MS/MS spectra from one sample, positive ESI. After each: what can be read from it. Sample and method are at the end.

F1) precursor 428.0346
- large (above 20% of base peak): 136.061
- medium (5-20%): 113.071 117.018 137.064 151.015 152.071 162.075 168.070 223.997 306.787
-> Ion formula probably C10H16N5O10P2+. Observed at 30 s.
Candidates for C10H15N5O10P2 [M+H]+, with the chance of each: Adenosine 5'-diphosphate, Nc1ncnc2c1ncn2C1OC(COP(=O)(O)OP(=O)(O)O)C(O)C1O (7%); Adenosine 3',5'-diphosphate, Nc1ncnc2c1ncn2C1OC(COP(=O)(O)O)C(OP(=O)(O)O)C1O (6%); adenosine-2'-5'-diphosphate, Nc1ncnc2c1ncn2C1OC(COP(=O)(O)O)C(O)C1OP(=O)(O)O (4%); other (83%)
Annotated peaks: 152.071: C8H10NO2+; 113.071: C5H9N2O+

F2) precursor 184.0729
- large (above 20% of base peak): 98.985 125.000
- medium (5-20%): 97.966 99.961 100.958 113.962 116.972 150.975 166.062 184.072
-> Ion formula probably C5H15NO4P+. May be an in-source fragment. Observed at 54 s.

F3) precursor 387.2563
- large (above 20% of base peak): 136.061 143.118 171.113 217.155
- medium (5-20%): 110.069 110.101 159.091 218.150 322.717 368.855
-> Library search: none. No confident formula. By mass alone: 159.091 C10H11N2+. Observed at 168 s.

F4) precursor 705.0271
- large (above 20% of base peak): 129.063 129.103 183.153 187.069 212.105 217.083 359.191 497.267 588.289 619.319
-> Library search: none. No confident formula. Observed at 179 s.

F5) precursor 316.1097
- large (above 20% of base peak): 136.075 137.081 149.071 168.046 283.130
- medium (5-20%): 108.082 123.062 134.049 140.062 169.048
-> Ion C16H18N3O2S+, likely [M+H]+ of C16H17N3O2S; structure open. A better scan would help confirm this. Observed at 210 s.
Candidates for C16H17N3O2S [M+H]+, with the chance of each: Omeprazole 4-desmethylthioether, COc1ccc2nc(SCc3[nH]cc(C)c(=O)c3C)[nH]c2c1 (30%); COc1ccc2nc(SCc3ncc(CO)cc3C)[nH]c2c1 (in silico) (6%); other (64%)
Annotated peaks: 283.130: C16H17N3O2+•; 149.071: C8H9N2O+; 136.075: C8H10NO+; 108.082: C7H10N+

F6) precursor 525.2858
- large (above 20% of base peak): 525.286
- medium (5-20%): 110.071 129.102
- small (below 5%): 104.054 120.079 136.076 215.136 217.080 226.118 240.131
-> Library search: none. No confident formula. Observed at 219 s.

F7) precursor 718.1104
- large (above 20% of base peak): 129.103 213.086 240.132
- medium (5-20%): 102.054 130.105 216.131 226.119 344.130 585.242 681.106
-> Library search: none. No confident formula. By mass alone: 102.054 C4H8NO2+. Observed at 219 s.

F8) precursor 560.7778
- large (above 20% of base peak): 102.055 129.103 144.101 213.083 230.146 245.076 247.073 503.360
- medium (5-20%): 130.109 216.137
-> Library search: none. No confident formula. By mass alone: 102.055 C4H8NO2+. Observed at 222 s.

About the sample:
Organism or sample type: Homo sapiens
Acquired on: maXis
Study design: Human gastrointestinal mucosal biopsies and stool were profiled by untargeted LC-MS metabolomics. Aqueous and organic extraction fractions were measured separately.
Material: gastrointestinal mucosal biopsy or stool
Method: aqueous extract, maXis
Data set: Human dataset
Keywords: Human, Gastrointestinal tract
Repository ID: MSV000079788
